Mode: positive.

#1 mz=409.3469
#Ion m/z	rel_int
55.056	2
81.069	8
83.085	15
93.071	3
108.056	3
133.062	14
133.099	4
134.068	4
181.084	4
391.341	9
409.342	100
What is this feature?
By mass alone: 93.071 C7H9+, 83.085 C6H11+. RT 10.5 min.

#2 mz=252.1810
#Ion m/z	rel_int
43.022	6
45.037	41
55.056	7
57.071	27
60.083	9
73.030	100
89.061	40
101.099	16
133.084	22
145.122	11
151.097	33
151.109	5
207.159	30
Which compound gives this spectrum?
[M+NH4]+ of C11H22O5; best candidate, uncertain: 2-[2-(2-butoxyethoxy)ethoxy]ethyl formate, CCCCOCCOCCOCCOC=O. Likely class: Carboxylic acids and derivatives. Confidence 0.52. RT 10.3 min.
Fragment ions: m/z 207.159 C10H23O4+ loss of CH3NO; m/z 151.097 C6H15O4+; m/z 145.122 C8H17O2+; m/z 89.061 C4H9O2+; m/z 73.030 C3H5O2+; m/z 57.071 C4H9+
Ranked candidates for C11H22O5 [M+NH4]+: 2-[2-(2-butoxyethoxy)ethoxy]ethyl formate, CCCCOCCOCCOCCOC=O (0.52); none of these (0.48)

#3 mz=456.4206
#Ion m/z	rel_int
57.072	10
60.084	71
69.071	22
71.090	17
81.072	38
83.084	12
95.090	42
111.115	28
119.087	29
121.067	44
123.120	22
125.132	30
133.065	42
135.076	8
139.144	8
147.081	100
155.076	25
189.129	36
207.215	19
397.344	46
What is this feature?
Ion formula C31H54NO+; adduct and structure open. A better scan would help confirm this. RT 10.2 min.

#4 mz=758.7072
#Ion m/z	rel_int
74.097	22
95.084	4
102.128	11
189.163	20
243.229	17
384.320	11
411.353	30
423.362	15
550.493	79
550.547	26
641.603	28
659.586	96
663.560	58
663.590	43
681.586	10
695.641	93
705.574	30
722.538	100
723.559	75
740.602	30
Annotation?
By mass alone: 102.128 C6H16N+, 74.097 C4H12N+. RT 10.3 min.

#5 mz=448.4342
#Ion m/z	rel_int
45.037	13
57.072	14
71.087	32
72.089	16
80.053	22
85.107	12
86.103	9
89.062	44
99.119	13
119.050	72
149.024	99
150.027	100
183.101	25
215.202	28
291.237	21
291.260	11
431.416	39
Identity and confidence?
Ion formula C26H58NO4+; adduct and structure open. A better scan would help confirm this. RT 10.2 min.

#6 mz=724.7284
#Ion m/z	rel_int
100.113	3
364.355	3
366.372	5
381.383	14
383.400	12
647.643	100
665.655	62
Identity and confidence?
Neutral losses: C3H9N to 665.655. Formula candidates: C50H94NO+, score 0.08. RT 10.5 min.

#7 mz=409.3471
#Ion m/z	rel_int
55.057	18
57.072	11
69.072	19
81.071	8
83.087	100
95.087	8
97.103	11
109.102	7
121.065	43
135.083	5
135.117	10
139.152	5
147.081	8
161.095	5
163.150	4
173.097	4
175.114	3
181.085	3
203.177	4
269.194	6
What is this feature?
[M+H]+ of C29H44O; best candidate, uncertain: CCC(C=CC(C)C1CCC2C3CCC4=CC(=O)C=CC4(C)C3CCC12C)C(C)C. Likely class: Steroids and steroid derivatives. Confidence 0.58. RT 10.2 min.
Fragment ions: m/z 173.097 C12H13O+; m/z 161.095 C11H13O+; m/z 147.081 C10H11O+; m/z 135.117 C10H15+; m/z 121.065 C8H9O+; m/z 109.102 C8H13+; m/z 97.103 C7H13+; m/z 95.087 C7H11+; m/z 83.087 C6H11+; m/z 81.071 C6H9+
Ranked candidates for C29H44O [M+H]+: CCC(C=CC(C)C1CCC2C3CCC4=CC(=O)C=CC4(C)C3CCC12C)C(C)C (0.58); CCC(C=CC(C)C1CCC2C3CC(=O)C4=CC=CCC4(C)C3CCC12C)C(C)C (0.06); CCC(C=CC(C)C1CCC2C3CCC4=CC=CC(=O)C4(C)C3CCC12C)C(C)C (0.05); none of these (0.31)

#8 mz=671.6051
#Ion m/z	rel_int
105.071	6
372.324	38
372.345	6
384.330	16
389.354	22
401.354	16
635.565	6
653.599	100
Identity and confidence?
Neutral losses: H2O to 653.599. By mass alone: 105.071 C8H9+. RT 10.3 min.

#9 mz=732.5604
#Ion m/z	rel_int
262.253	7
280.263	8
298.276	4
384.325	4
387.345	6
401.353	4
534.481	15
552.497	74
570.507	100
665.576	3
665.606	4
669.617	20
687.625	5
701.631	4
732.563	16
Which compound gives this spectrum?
Tentatively the lipid HexCer 34:1;O4 (C40H77NO10, [M+H]+). Confidence 0.52. RT 10.4 min.
Fragment ions: m/z 732.563 C40H78NO10+ precursor; m/z 570.507 C34H68NO5+; m/z 552.497 C34H66NO4+; m/z 387.345 C23H47O4+; m/z 298.276 C18H36NO2+; m/z 280.263 C18H34NO+; m/z 262.253 C18H32N+

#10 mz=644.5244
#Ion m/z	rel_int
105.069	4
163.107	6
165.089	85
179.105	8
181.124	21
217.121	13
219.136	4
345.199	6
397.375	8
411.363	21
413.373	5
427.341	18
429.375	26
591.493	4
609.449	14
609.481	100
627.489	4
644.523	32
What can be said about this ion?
C40H70NO5+; most likely C40H66O5 as [M+NH4]+. No structure assigned. RT 10.2 min.

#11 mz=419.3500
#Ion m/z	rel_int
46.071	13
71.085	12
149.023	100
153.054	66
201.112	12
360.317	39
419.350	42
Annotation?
Tentative composition C27H47O3+. A better scan would help confirm this. RT 10.2 min.

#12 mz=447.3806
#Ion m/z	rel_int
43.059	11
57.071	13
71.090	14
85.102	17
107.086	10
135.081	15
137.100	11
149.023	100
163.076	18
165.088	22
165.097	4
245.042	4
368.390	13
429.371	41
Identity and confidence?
Tentative composition C29H51O3+. A better scan would help confirm this. RT 10.4 min.

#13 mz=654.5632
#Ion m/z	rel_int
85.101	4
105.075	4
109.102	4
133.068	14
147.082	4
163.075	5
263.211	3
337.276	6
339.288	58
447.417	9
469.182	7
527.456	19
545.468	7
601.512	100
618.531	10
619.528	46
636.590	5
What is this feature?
Tentative composition C39H76NO6+. A better scan would help confirm this. RT 10.4 min.

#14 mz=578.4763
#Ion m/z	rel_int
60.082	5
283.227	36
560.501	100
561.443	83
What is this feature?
Ion formula C35H64NO5+; adduct and structure open. A better scan would help confirm this. RT 10.3 min.

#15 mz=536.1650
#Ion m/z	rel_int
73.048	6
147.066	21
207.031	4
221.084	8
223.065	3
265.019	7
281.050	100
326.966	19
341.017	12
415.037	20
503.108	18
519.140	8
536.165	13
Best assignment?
Likely siloxane background ion. Confidence 0.95. RT 10.5 min.

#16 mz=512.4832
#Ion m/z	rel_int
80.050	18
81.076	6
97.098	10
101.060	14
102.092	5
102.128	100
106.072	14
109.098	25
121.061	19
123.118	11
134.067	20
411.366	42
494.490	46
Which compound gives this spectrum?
By mass alone: 123.118 C9H15+, 102.128 C6H16N+, 80.050 C5H6N+. RT 10.4 min.

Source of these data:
Source given for the study: unidentified soil organisms
Instrument: TripleTOF 5600
Method: positive mode, TripleTOF 5600
Material: soil
Project: Nitrogen deposition soil samples
